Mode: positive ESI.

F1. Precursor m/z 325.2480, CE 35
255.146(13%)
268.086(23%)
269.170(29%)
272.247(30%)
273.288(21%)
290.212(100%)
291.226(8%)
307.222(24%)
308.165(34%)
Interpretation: Ion formula probably C18H33N2O3+. Much of the strong signal is not assigned to this ion. Eluted at 58.8 min.

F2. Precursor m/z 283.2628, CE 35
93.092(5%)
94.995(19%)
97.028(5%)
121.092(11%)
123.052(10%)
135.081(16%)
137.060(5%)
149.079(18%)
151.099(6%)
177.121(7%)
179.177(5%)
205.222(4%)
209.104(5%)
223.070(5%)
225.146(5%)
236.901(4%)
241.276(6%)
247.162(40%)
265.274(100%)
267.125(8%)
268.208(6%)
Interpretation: Ion formula probably C18H35O2+. Much of the strong signal is not assigned to this ion. Eluted at 58.2 min.

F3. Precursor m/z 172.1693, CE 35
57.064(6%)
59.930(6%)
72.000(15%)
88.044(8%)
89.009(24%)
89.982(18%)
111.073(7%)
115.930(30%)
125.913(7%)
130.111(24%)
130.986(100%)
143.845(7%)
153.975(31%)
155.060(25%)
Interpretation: Ion formula probably C10H22NO+. Much of the strong signal is not assigned to this ion. Eluted at 58.8 min.

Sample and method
Acquired on: LTQ-FT (Thermo Fisher Scientific)
Sample metadata: a blank or control run
Title: LC-MS analysis of parsley
